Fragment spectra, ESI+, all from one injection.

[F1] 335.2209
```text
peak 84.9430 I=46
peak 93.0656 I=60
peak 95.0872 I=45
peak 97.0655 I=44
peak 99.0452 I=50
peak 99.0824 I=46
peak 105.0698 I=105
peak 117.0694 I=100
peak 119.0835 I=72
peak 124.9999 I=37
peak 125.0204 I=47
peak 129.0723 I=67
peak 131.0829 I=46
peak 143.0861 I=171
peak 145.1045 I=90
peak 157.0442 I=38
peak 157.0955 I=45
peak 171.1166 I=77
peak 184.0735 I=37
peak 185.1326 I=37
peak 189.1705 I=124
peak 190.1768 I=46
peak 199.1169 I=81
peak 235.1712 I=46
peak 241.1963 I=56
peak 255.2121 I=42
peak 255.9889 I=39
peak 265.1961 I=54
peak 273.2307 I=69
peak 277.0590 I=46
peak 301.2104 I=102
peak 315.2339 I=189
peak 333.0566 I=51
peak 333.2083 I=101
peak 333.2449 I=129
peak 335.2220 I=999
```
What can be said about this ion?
Ion formula probably C18H32NaO4+. A better scan would help confirm this. Retention 7.2 min.

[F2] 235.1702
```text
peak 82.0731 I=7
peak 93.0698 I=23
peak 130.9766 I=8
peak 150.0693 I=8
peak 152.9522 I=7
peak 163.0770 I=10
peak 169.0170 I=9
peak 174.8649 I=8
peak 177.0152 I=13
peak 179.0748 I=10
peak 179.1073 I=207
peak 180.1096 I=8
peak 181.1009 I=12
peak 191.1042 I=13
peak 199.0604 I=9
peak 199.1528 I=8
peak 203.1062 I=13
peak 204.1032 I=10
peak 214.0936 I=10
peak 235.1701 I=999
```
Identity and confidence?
C15H23O2+; most likely C15H22O2 as [M+H]+. No structure assigned. Estimated probability 0.77. Retention 7.3 min.
Annotated peaks: m/z 235.1701 C15H23O2+ (precursor); m/z 179.1073 C11H15O2+ (loss of C4H8); m/z 163.0770 C10H11O2+ (loss of C5H12); m/z 93.0698 C7H9+

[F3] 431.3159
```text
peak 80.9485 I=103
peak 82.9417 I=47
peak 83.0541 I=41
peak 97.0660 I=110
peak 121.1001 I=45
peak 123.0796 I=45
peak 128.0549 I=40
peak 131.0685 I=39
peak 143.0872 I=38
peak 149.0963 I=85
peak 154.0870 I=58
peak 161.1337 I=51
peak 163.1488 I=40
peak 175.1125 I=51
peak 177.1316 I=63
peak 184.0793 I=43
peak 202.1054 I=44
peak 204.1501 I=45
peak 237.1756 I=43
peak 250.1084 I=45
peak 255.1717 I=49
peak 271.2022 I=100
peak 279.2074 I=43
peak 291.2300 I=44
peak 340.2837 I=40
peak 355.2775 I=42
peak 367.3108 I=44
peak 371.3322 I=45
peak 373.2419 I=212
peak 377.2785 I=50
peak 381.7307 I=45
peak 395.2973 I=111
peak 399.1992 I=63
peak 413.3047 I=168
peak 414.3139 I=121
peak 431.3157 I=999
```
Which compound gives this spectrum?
Ion formula probably C27H43O4+. Retention 7.2 min.

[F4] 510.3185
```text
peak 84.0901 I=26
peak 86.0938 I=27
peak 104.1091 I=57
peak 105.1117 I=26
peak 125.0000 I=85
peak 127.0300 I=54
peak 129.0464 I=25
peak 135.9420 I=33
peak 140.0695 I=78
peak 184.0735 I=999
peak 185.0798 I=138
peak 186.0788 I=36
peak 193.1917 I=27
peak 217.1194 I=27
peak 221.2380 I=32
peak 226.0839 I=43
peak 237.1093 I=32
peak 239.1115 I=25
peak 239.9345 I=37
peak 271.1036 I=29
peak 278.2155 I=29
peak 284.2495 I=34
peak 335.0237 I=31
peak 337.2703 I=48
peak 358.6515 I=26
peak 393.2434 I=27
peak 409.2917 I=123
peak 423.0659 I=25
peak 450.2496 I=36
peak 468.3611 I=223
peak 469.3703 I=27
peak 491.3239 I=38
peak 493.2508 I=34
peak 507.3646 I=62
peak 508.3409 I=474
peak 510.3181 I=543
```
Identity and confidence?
Tentatively the lipid PC 16:0 (C24H48NO8P, [M+H]+). Estimated probability 0.58. Retention 7.2 min.
Annotated peaks: m/z 510.3181 C24H49NO8P+ (precursor); m/z 226.0839 C7H17NO5P+; m/z 184.0735 C5H15NO4P+; m/z 125.0000 C2H6O4P+

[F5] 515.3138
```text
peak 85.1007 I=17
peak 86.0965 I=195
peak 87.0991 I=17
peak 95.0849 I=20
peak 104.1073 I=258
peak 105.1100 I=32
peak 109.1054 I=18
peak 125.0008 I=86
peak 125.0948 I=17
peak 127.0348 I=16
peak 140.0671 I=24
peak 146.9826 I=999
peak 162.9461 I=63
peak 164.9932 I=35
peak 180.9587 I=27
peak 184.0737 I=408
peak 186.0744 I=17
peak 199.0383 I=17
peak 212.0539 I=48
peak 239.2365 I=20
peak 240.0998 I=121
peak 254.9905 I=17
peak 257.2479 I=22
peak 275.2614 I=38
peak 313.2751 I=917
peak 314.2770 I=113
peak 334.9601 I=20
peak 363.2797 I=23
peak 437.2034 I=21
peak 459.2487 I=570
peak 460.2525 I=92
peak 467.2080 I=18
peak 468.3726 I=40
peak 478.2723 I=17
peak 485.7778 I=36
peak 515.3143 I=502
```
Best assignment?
Small ions: 104.1073 C5H14NO+, 86.0965 C5H12N+. Retention 7.1 min.

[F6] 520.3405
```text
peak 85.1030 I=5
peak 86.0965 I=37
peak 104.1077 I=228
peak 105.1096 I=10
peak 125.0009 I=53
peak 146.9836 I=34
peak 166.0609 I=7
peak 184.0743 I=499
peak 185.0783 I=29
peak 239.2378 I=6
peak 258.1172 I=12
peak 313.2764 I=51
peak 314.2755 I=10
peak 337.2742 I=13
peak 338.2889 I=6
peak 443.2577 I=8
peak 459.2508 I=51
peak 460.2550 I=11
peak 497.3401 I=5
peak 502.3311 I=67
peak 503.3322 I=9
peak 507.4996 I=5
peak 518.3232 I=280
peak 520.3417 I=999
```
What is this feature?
Tentatively the lipid LPC 18:2 (C26H50NO7P, [M+H]+). Estimated probability 0.53. Retention 7.2 min.
Annotated peaks: m/z 520.3417 C26H51NO7P+ (precursor); m/z 502.3311 C26H49NO6P+ (loss of H2O); m/z 313.2764 C19H37O3+; m/z 184.0743 C5H15NO4P+; m/z 125.0009 C2H6O4P+; m/z 104.1077 C5H14NO+; m/z 86.0965 C5H12N+

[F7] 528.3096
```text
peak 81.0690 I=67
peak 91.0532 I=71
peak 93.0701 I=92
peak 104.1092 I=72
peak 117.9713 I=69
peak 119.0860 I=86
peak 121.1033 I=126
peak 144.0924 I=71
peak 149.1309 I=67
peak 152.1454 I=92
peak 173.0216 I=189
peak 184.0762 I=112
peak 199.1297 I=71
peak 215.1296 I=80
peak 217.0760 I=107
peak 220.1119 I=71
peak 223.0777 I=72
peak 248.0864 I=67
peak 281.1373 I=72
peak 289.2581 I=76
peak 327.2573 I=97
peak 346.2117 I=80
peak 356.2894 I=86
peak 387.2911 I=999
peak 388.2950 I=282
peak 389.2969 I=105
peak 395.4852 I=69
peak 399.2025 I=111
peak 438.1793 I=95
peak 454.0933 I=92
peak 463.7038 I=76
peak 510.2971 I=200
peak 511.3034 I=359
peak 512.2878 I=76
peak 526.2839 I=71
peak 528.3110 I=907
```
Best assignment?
Ion formula probably C27H47NO7P+. Estimated probability 0.51. Retention 7.2 min.
Annotated peaks: m/z 528.3110 C27H47NO7P+ (precursor); m/z 387.2911 C25H39O3+; m/z 223.0777 C15H11O2+; m/z 215.1296 C11H19O4+; m/z 184.0762 C12H10NO+; m/z 173.0216 C3H10O6P+; m/z 119.0860 C9H11+; m/z 93.0701 C7H9+

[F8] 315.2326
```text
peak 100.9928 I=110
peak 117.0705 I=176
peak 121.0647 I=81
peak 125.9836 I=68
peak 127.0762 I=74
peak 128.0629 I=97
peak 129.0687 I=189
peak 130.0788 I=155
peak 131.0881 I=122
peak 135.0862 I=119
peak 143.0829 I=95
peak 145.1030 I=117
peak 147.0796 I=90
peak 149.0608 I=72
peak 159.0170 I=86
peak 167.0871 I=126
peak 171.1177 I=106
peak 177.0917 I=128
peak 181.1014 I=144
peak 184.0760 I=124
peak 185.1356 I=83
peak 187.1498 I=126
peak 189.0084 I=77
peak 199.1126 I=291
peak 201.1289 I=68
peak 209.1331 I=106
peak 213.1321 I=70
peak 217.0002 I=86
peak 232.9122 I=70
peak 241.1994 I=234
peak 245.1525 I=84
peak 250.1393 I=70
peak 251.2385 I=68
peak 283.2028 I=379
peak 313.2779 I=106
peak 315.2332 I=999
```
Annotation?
Small ions: 171.1177 C13H15+, 127.0762 C7H11O2+, 117.0705 C9H9+. Retention 7.1 min.

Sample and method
Source: Homo sapiens
Acquired on: maXis 4G
Preparation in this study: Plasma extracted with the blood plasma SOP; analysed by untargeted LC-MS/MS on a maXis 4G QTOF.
Material: blood plasma
Clinical group: healthy
Project: Nobel twin study blood plasma
